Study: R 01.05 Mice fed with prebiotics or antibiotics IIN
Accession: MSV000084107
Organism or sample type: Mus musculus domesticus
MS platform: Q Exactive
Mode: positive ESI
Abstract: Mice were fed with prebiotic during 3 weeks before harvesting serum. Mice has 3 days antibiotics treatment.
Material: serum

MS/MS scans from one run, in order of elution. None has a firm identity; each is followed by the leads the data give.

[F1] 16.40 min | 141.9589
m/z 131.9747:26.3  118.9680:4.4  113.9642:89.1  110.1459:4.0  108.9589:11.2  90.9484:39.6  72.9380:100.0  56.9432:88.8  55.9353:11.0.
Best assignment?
Reads as inorganic or metal-containing ion. (p = 0.80)

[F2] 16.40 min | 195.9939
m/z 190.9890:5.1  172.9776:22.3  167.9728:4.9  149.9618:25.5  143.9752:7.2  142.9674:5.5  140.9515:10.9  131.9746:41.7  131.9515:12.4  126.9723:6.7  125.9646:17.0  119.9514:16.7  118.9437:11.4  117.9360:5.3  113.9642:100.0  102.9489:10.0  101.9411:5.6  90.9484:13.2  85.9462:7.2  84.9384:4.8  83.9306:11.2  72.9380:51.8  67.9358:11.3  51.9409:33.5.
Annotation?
Reads as inorganic or metal-containing ion. (p = 0.80)

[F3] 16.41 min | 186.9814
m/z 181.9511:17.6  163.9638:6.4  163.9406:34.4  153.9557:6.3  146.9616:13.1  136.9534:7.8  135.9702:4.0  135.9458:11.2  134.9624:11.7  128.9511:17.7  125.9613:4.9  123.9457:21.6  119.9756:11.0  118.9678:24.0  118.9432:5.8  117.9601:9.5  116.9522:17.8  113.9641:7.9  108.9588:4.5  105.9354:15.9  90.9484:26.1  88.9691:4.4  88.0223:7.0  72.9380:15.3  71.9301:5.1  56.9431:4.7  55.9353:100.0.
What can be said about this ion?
Reads as inorganic or metal-containing ion. (p = 0.80)

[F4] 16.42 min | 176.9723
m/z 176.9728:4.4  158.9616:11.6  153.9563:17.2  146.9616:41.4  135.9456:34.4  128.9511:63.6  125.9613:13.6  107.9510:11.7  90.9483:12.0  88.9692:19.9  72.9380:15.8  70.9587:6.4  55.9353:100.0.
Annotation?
Reads as inorganic or metal-containing ion. (p = 0.80)

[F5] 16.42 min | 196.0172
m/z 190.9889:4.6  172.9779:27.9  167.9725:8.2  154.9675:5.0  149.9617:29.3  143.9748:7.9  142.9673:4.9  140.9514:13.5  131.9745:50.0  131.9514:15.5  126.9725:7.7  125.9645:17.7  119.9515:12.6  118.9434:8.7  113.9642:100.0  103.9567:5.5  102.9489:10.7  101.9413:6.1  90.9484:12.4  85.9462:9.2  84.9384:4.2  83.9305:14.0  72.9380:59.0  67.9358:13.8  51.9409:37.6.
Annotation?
Reads as inorganic or metal-containing ion. (p = 0.80)

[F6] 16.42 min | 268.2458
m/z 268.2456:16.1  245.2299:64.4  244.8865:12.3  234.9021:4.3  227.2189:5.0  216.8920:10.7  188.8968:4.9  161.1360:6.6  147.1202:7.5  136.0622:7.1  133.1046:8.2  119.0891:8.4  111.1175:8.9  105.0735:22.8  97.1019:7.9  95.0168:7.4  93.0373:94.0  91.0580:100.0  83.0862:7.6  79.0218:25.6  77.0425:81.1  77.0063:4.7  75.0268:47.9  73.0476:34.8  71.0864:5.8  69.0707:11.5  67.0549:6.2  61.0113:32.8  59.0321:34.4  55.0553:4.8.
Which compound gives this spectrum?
By mass alone: 67.0549 C5H7+.

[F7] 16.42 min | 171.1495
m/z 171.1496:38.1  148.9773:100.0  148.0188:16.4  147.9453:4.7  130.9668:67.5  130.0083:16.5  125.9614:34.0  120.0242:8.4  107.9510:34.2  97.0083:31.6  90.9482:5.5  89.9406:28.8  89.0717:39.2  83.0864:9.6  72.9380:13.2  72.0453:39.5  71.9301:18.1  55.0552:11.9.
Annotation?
Tentative composition C9H19N2O+. Much of the strong signal is not assigned to this ion.

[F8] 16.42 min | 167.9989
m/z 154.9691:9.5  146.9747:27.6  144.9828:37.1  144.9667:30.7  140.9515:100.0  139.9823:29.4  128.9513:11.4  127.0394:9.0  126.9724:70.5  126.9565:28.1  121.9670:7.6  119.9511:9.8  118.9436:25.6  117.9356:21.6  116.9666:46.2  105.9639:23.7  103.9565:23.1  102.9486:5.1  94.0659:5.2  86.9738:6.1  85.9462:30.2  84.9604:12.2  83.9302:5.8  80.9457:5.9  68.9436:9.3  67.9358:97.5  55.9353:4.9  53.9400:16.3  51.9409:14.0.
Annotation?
Reads as inorganic or metal-containing ion. (p = 0.80)

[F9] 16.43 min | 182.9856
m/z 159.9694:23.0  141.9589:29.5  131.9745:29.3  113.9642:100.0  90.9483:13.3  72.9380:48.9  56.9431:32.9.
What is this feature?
Reads as inorganic or metal-containing ion. (p = 0.80)

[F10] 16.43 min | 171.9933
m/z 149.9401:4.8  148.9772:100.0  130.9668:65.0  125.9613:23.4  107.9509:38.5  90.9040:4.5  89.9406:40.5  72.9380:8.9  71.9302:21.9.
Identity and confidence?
Reads as inorganic or metal-containing ion. (p = 0.80)

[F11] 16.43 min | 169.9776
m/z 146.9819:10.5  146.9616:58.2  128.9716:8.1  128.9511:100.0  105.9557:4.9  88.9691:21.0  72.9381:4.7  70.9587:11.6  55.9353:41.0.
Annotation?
Reads as inorganic or metal-containing ion. (p = 0.80)

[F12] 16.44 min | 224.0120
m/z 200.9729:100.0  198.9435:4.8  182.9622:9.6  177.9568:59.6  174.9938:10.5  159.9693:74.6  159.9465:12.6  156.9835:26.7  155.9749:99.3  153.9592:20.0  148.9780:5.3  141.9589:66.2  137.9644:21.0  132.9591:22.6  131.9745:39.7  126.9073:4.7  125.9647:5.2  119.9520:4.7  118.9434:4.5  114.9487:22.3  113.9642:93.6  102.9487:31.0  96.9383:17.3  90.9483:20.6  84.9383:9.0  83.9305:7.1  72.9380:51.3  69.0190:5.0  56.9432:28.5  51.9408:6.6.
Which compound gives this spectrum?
Reads as inorganic or metal-containing ion. (p = 0.80)

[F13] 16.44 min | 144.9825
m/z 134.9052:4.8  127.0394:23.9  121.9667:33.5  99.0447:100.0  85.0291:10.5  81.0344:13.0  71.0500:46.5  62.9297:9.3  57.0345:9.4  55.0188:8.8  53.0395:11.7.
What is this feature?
Reads as inorganic or metal-containing ion. This scan alone may not settle the call. (p = 0.77)

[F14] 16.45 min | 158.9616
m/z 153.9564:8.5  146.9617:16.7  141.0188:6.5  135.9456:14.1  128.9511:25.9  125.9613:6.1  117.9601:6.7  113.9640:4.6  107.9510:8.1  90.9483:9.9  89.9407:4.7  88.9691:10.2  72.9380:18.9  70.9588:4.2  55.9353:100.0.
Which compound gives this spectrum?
Reads as inorganic or metal-containing ion. (p = 0.80)

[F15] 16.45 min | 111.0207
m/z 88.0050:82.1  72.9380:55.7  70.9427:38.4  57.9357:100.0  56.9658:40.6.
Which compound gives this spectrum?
Reads as inorganic or metal-containing ion. (p = 0.80)
